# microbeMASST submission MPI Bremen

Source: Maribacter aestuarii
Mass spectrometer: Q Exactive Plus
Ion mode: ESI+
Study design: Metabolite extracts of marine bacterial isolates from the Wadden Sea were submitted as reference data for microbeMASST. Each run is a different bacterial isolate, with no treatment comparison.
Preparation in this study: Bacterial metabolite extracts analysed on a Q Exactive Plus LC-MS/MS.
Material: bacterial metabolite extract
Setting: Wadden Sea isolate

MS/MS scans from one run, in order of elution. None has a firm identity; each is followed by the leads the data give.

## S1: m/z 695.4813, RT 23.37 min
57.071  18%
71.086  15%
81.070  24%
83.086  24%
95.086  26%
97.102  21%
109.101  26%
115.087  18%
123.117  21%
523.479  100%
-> Small ions: 115.087 C5H11N2O+, 109.101 C8H13+, 97.102 C7H13+, 95.086 C7H11+, 83.086 C6H11+.

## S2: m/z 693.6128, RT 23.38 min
70.066  30% (C4H8N+)
81.070  9% (C6H9+)
97.102  8% (C7H13+)
115.087  100% (C5H11N2O+)
116.071  7% (C5H10NO2+)
285.242  12% (C17H33O3+)
361.321  10% (C23H41N2O+)
379.332  23% (C23H43N2O2+)
380.316  9% (C23H42NO3+)
397.343  11% (C23H45N2O3+)
-> C42H81N2O5+; most likely C42H80N2O5 as [M+H]+. No structure assigned. Class: Carboxylic acids and derivatives. (p = 0.96).
Possible structures for C42H80N2O5 [M+H]+ (probability): CCCCCCCCCCCCCCCC(CC(=O)NC(CCCN)C(=O)O)OC(=O)CCCCCCCCCC1CC1CCCCCC, p=24% | CCCCCCCCCC=CCCCCCCCC(=O)OC(CCCCCCCCC)CCCCCCCC(=O)NC(CCCN)C(=O)O, p=3% | CCCCCCCCC=CCCCCCCCCC(=O)OC(CCCCCCCCCCCCCCC)CC(=O)NC(CCCN)C(=O)O (in silico), p=3% | something else, p=70%

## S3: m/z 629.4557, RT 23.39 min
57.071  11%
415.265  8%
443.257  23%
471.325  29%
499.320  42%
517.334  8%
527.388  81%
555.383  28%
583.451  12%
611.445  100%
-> Neutral losses: CH2O2 to 583.451. Formula candidates: C30H65N2O11+, score 0.37.

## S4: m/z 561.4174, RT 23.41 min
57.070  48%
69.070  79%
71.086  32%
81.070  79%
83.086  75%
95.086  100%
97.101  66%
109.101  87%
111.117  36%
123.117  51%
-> Small ions: 111.117 C8H15+, 109.101 C8H13+, 97.101 C7H13+, 95.086 C7H11+, 83.086 C6H11+, 81.070 C6H9+, 71.086 C5H11+, 69.070 C5H9+.

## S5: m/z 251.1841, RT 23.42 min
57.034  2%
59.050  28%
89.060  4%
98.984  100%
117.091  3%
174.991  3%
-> The ion is C12H27O5+. Some main peaks are unassigned, so the spectrum may be mixed.

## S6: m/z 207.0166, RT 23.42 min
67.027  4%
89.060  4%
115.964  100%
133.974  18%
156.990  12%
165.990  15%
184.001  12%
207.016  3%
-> Reads as inorganic or metal-containing ion. (p = 0.80)

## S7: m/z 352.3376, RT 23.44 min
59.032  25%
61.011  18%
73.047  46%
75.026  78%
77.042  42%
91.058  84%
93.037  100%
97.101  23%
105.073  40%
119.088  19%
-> Small ions: 97.101 C7H13+.

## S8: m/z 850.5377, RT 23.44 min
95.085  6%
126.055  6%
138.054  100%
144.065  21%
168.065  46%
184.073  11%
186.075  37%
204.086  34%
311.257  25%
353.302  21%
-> Small ions: 168.065 C8H10NO3+, 144.065 C6H10NO3+, 126.055 C6H8NO2+, 95.085 C7H11+.

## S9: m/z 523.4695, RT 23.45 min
57.070  71% (C4H9+)
71.086  63% (C5H11+)
81.070  68% (C6H9+)
83.086  62% (C6H11+)
85.101  43% (C6H13+)
95.086  100% (C7H11+)
97.101  64% (C7H13+)
109.101  74% (C8H13+)
123.117  49%
523.472  53% (C33H63O4+ (precursor))
-> Tentative composition C33H63O4+. (p = 0.66)

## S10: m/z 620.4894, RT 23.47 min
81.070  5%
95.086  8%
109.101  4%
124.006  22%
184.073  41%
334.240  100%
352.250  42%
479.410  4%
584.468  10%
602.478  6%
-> Small ions: 95.086 C7H11+. Formula candidates: C34H70NO6S+, score 0.24.

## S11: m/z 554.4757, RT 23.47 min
76.040  100% (C2H6NO2+)
83.086  10% (C6H11+)
95.086  9% (C7H11+)
97.101  8% (C7H13+)
121.102  12% (C9H13+)
219.210  18% (C16H27+)
237.221  23% (C16H29O+)
312.252  35%
312.289  8% (C19H38NO2+)
340.319  7%
-> [M+H]+ of C33H63NO5; a weak lead is CC(C)CCCCCCCCCCCC(=O)OC(CCCCCCCCCCC(C)C)CC(=O)NCC(=O)O or something close to it. (p = 0.52).
Possible structures for C33H63NO5 [M+H]+ (probability): Topostin B-553, CCCCCCCCCCCCCC(CC(=O)NCC(=O)O)OC(=O)CCCCCCCCCCCC(C)C, p=15% | CC(C)CCCCCCCCCCCC(=O)OC(CCCCCCCCCCC(C)C)CC(=O)NCC(=O)O, p=12% | something else, p=73%

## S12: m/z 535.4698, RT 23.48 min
57.070  71% (C4H9+)
69.070  63% (C5H9+)
71.086  62% (C5H11+)
81.070  89% (C6H9+)
83.086  65% (C6H11+)
95.086  100% (C7H11+)
97.101  53% (C7H13+)
109.101  55% (C8H13+)
121.101  48% (C9H13+)
535.477  43% (C34H63O4+ (precursor))
-> C34H63O4+; most likely C34H64O5 as [M+H-H2O]+. No structure assigned. Class: Glycerolipids. (p = 0.81)

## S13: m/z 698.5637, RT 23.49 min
60.045  17% (C2H6NO+)
106.050  54% (C3H8NO3+)
145.060  67% (C5H9N2O3+)
233.226  29% (C17H29+)
251.236  32% (C17H31O+)
280.262  79% (C18H34NO+)
308.257  100% (C19H34NO2+)
326.268  23% (C19H36NO3+)
395.289  53% (C22H39N2O4+)
413.300  33% (C22H41N2O5+)
-> [M+NH4]+ of C39H72N2O7; a weak lead is CCCCCCCCC=CCCCC(CCCCCCCC(=O)NCC(=O)NC(CO)C(=O)O)OC(=O)CCCCCCCCCCC or something close to it. Class: Carboxylic acids and derivatives. (p = 0.52)

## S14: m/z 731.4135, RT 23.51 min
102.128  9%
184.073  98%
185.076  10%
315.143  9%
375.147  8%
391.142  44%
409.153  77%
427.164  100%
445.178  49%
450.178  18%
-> Small ions: 102.128 C6H16N+.

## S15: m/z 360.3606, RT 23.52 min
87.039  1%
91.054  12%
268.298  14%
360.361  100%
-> [M]+ of C25H46N; a weak lead is Cetalkonium, CCCCCCCCCCCCCCCC[N+](C)(C)Cc1ccccc1 or something close to it.
